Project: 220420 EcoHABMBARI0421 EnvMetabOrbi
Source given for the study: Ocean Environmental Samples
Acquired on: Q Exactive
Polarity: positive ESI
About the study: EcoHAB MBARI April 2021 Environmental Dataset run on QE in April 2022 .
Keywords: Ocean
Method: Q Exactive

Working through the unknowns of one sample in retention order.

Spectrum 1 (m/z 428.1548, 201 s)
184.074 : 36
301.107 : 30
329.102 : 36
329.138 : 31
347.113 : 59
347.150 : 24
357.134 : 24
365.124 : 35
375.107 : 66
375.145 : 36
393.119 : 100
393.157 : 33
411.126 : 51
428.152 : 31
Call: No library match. Formula candidates: C19H26NO10+, score 0.70. If C19H26NO10+: peaks explained: 393.119 C19H21O9+, 375.107 C19H19O8+, 365.124 C18H21O8+, 347.113 C18H19O7+, 329.102 C18H17O6+, 301.107 C17H17O5+. Losses from the precursor: H2O + NH3 to 393.119.

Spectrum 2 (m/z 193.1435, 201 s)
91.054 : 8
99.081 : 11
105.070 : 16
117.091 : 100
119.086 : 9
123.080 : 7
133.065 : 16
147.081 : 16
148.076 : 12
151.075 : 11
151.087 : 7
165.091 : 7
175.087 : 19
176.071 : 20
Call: Ion C9H21O4+, likely [M+H]+ of C9H20O4; structure open.
Peak formulas, by exact mass: 91.054 C7H7+ | 99.081 C6H11O+ (C3H10O3 lost) | 105.070 C8H9+ (CH12O4 lost) | 117.091 C6H13O2+ (C3H8O2 lost) | 123.080 C8H11O+ (CH10O3 lost)

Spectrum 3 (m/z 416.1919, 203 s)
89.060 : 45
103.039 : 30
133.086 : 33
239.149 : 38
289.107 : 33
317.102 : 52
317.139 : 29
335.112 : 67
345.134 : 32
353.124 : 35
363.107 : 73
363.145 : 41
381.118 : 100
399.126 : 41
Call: Ion C19H30NO9+, likely [M+NH4]+ of C19H26O9; structure open.
Peak formulas, by exact mass: 89.060 C4H9O2+ | 103.039 C4H7O3+ | 133.086 C6H13O3+ | 239.149 C10H23O6+ | 289.107 C16H17O5+ | 317.102 C17H17O6+ (C2H13NO3 lost) | 317.139 C18H21O5+ (CH9NO4 lost) | 335.112 C17H19O7+ (C2H11NO2 lost) | 345.134 C19H21O6+ (H9NO3 lost) | 353.124 C17H21O8+ (C2H9NO lost)

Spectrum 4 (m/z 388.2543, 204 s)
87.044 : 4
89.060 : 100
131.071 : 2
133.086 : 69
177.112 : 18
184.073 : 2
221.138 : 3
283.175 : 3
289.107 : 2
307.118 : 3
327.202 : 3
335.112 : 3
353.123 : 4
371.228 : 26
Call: [M+NH4]+ of C16H34O9; best candidate, uncertain: Octaethylene glycol, OCCOCCOCCOCCOCCOCCOCCOCCO. Likely class: Organooxygen compounds.
Peak formulas, by exact mass: 89.060 C4H9O2+ | 133.086 C6H13O3+ | 177.112 C8H17O4+ | 371.228 C16H35O9+ (NH3 lost)
Possible structures for C16H34O9 [M+NH4]+ (probability): Octaethylene glycol, OCCOCCOCCOCCOCCOCCOCCOCCO 60% | other 40%

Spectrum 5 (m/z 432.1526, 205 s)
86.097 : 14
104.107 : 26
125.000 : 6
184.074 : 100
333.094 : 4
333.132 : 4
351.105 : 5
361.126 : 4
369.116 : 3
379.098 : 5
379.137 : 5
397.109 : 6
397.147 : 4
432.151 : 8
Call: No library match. Formula: undetermined. Low-mass fragments fit 104.107 C5H14NO+, 86.097 C5H12N+.

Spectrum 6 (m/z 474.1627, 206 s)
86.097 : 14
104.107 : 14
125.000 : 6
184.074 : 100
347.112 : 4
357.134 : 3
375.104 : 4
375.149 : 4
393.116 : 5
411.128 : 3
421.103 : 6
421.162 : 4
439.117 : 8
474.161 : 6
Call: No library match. Formula: undetermined. Low-mass fragments fit 104.107 C5H14NO+, 86.097 C5H12N+.

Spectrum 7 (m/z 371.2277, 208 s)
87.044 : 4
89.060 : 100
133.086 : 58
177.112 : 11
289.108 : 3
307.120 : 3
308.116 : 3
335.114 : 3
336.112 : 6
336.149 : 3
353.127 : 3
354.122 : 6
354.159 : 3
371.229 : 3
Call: [M+H]+ of C16H34O9; best candidate, uncertain: Octaethylene glycol, OCCOCCOCCOCCOCCOCCOCCOCCO.
Peak formulas, by exact mass: 89.060 C4H9O2+ | 133.086 C6H13O3+ | 177.112 C8H17O4+ | 371.229 C16H35O9+ precursor
Possible structures for C16H34O9 [M+H]+ (probability): Octaethylene glycol, OCCOCCOCCOCCOCCOCCOCCOCCO 65% | other 35%

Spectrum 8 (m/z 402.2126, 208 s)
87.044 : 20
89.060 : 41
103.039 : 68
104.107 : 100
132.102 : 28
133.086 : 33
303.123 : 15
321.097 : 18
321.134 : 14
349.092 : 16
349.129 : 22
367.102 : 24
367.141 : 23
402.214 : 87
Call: Ion formula probably C19H32NO8+. The call may need more than this one scan.
Peak formulas, by exact mass: 87.044 C4H7O2+ | 89.060 C4H9O2+ | 103.039 C4H7O3+ | 133.086 C6H13O3+ | 303.123 C17H19O5+ (C2H13NO3 lost) | 321.134 C17H21O6+ (C2H11NO2 lost) | 402.214 C19H32NO8+ precursor
